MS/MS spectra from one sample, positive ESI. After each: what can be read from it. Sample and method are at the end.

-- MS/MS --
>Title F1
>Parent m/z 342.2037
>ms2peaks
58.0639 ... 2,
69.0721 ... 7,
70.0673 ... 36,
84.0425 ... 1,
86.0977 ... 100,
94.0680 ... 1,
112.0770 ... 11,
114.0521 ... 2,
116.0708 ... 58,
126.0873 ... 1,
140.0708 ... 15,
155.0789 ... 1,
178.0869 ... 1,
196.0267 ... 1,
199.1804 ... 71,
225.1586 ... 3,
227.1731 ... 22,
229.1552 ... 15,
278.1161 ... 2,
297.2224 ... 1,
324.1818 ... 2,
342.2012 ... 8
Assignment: Best ion formula, uncertain: C16H28N3O5+. Retention time: 503 s.
Peak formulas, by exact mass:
  m/z 86.0977 C5H12N+
  m/z 116.0708 C5H10NO2+
  m/z 140.0708 C7H10NO2+
  m/z 199.1804 C11H23N2O+
  m/z 229.1552 C11H21N2O3+
  m/z 342.2012 precursor

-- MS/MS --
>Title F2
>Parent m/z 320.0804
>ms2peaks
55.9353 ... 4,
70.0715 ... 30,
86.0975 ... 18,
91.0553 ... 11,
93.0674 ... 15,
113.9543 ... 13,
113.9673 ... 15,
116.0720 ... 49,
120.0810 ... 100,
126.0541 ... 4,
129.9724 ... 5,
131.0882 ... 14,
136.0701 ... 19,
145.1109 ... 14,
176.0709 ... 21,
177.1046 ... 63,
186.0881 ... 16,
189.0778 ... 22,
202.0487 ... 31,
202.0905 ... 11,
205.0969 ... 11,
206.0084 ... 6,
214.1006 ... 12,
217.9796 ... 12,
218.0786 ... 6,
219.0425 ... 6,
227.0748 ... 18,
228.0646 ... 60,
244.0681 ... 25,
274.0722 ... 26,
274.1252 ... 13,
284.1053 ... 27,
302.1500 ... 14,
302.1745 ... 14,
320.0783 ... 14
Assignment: Neutral losses: HCl to 284.1053. Fragments with one fitting formula: 120.0810 C8H10N+, 91.0553 C7H7+, 86.0975 C5H12N+. Possible markers: 120.0810 (phenylalanine immonium), 86.0975 (leucine or isoleucine immonium). Retention time: 502 s.

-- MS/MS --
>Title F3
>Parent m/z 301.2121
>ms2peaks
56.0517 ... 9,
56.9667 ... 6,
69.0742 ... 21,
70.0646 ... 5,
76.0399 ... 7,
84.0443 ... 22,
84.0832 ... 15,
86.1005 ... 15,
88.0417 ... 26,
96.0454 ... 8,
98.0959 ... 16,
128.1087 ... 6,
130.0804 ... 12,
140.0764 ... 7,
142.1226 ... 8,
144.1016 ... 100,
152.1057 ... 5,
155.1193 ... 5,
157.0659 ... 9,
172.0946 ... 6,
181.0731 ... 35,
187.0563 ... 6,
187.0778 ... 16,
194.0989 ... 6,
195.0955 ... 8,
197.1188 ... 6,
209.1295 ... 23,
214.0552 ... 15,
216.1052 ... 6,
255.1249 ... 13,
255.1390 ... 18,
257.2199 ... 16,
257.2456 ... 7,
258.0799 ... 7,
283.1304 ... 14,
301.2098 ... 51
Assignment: Fragments with one fitting formula: 98.0959 C6H12N+, 96.0454 C5H6NO+, 84.0443 C4H6NO+, 76.0399 C2H6NO2+, 70.0646 C4H8N+. Possible markers: 84.0443 (glutamate or glutamine fragment). Retention time: 491 s.

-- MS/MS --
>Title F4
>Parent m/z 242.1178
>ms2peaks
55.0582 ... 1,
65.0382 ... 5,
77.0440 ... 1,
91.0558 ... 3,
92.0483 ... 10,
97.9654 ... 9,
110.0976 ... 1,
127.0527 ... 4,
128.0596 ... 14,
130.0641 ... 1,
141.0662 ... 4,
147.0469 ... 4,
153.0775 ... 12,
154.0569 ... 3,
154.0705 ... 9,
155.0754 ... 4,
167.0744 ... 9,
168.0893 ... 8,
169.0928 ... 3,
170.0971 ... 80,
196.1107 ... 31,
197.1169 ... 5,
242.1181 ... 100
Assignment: Fragments with one fitting formula: 170.0971 C12H12N+, 65.0382 C5H5+. Retention time: 490 s.

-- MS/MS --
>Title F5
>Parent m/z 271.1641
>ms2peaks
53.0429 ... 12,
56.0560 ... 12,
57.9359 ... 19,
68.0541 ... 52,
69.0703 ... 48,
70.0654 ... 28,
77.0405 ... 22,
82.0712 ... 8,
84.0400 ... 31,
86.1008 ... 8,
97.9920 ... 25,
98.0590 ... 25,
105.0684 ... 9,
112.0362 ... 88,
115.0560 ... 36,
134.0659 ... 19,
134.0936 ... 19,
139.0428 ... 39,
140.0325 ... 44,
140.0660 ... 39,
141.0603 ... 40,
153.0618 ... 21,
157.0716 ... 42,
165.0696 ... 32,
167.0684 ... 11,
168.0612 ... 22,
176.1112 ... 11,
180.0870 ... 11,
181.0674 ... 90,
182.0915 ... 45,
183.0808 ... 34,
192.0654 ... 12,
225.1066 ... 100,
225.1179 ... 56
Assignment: Fragments with one fitting formula: 70.0654 C4H8N+, 69.0703 C5H9+. Possible markers: 70.0654 (proline immonium). Retention time: 502 s.

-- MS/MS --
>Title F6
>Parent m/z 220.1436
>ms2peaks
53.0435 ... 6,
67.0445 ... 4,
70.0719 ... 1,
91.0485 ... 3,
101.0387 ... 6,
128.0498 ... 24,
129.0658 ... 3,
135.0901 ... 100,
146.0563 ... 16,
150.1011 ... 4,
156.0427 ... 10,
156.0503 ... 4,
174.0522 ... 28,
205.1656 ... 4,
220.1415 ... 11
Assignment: Fragments with one fitting formula: 101.0387 C8H5+. Retention time: 504 s.

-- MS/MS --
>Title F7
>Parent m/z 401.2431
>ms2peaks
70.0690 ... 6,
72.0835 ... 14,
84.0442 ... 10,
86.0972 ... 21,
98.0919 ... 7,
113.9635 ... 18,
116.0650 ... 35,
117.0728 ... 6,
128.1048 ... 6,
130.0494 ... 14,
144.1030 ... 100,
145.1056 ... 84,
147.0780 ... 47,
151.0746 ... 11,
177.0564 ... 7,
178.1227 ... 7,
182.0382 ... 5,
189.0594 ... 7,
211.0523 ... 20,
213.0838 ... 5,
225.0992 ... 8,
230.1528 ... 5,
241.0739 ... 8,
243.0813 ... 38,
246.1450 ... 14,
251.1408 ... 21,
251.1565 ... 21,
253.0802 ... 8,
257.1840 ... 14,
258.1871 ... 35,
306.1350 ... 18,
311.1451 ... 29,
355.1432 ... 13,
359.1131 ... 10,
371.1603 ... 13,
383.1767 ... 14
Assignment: Fragments with one fitting formula: 144.1030 C7H14NO2+, 130.0494 C5H8NO3+, 86.0972 C5H12N+, 84.0442 C4H6NO+. Possible markers: 86.0972 (leucine or isoleucine immonium). Retention time: 502 s.

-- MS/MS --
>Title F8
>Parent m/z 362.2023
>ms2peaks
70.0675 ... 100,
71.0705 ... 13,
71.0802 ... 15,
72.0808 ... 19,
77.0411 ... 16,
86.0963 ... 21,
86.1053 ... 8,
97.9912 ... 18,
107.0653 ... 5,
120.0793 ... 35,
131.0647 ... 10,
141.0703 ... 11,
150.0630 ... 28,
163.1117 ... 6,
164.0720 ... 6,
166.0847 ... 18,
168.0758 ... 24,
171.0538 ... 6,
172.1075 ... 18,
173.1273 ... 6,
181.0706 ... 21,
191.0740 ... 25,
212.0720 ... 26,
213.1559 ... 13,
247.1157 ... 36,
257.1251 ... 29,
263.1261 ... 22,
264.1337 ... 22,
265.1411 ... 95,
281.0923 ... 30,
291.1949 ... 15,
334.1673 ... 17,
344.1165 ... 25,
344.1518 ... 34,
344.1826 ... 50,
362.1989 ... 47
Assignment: Fragments with one fitting formula: 141.0703 C11H9+, 86.0963 C5H12N+, 72.0808 C4H10N+. Possible markers: 86.0963 (leucine or isoleucine immonium). Retention time: 493 s.

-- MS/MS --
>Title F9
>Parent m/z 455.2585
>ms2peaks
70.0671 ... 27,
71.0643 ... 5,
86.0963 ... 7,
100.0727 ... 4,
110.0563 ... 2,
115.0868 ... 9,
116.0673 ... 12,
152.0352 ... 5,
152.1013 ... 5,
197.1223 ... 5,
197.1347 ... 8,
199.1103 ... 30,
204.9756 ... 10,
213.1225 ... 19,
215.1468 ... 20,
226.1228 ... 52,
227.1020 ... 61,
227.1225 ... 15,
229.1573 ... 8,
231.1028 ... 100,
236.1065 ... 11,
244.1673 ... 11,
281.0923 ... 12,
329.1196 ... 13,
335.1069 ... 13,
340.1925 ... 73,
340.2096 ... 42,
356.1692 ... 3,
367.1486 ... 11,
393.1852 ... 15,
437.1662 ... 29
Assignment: Fragments with one fitting formula: 115.0868 C5H11N2O+, 86.0963 C5H12N+. Retention time: 506 s.

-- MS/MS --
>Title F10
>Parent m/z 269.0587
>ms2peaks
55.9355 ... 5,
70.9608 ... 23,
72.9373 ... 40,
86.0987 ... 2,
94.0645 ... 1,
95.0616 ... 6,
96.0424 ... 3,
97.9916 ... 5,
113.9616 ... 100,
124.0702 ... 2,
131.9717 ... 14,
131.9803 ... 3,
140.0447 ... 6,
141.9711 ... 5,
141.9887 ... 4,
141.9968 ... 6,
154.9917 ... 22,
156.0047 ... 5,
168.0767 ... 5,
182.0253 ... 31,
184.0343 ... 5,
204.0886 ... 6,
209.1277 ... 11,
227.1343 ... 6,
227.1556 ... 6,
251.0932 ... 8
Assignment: Fragments with one fitting formula: 95.0616 C5H7N2+. Retention time: 500 s.

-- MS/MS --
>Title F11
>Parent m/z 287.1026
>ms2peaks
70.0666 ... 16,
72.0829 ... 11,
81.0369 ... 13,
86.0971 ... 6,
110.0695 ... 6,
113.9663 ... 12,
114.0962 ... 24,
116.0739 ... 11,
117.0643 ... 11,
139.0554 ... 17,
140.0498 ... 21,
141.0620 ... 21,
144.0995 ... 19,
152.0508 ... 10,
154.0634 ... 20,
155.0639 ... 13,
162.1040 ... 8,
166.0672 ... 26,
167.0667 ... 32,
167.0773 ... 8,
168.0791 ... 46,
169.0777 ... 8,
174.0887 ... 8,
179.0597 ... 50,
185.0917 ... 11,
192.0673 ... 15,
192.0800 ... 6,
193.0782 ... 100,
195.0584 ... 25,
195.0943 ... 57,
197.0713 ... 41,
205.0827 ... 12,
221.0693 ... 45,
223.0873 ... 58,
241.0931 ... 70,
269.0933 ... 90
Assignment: Best ion formula, uncertain: C15H15N2O4+. May be an in-source fragment. Retention time: 500 s.

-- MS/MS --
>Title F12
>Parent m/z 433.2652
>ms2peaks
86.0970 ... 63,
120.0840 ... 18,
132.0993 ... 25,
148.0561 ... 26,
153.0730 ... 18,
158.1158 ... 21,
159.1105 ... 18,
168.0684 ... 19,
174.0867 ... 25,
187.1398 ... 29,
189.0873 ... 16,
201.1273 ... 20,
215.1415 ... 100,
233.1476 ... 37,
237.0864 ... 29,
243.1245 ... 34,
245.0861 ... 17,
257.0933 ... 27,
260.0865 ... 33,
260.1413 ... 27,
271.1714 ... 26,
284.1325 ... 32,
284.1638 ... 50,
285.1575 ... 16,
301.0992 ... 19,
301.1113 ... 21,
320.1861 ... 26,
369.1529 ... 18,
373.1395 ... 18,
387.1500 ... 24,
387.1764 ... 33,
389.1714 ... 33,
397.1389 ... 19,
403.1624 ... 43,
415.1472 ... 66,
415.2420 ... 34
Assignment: Fragments with one fitting formula: 174.0867 C6H12N3O3+, 86.0970 C5H12N+. Possible markers: 86.0970 (leucine or isoleucine immonium). Retention time: 498 s.

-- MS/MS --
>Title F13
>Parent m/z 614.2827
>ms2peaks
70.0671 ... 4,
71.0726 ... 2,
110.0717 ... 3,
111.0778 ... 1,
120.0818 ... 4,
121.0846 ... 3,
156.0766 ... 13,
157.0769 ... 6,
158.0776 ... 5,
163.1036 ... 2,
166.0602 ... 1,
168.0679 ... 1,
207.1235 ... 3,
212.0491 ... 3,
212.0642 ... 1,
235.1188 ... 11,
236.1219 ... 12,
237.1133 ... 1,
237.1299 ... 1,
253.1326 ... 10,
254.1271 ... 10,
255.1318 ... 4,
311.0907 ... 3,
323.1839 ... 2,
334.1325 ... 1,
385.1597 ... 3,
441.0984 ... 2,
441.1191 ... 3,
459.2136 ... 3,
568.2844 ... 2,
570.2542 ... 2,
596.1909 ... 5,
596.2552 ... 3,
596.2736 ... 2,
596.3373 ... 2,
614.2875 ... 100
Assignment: Best ion formula, uncertain: C29H38N7O8+. What was isolated is the M+2 isotope of that ion. Retention time: 500 s.

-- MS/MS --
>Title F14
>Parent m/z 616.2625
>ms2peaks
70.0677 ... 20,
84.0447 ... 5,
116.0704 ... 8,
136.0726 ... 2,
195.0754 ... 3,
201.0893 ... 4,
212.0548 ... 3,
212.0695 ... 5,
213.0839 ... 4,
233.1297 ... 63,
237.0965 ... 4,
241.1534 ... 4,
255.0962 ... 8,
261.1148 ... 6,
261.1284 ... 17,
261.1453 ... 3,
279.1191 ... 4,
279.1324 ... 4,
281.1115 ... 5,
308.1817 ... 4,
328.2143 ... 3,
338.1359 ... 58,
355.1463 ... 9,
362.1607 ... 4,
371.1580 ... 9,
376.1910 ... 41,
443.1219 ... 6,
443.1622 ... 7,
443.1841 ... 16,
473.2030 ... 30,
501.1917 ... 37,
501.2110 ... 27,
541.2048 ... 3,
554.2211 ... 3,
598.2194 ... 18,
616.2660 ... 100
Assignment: Fragments with one fitting formula: 116.0704 C5H10NO2+, 84.0447 C4H6NO+. Retention time: 501 s.

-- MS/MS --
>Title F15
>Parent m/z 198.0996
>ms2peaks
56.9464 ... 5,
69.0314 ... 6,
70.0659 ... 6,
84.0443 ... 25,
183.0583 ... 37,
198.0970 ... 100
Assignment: Fragments with one fitting formula: 70.0659 C4H8N+. Possible markers: 70.0659 (proline immonium). Retention time: 500 s.

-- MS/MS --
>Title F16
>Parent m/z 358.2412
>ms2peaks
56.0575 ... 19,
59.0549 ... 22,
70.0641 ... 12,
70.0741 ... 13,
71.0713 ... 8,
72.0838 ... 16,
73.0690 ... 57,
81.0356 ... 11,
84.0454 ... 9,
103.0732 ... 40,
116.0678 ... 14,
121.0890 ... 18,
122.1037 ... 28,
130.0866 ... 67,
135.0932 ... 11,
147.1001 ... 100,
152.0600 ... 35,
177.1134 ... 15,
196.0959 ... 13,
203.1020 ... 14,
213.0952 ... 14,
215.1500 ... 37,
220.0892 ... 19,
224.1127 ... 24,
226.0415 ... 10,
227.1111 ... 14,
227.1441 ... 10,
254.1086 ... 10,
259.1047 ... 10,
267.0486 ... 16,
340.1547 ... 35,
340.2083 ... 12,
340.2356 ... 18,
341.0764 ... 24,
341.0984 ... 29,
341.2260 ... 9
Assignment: Fragments with one fitting formula: 84.0454 C4H6NO+. Retention time: 501 s.

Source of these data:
Source given for the study: vinegar
MS platform: Agilent 5977B,  TripleTOF5600
Run details: material: commercial vinegar
Dataset: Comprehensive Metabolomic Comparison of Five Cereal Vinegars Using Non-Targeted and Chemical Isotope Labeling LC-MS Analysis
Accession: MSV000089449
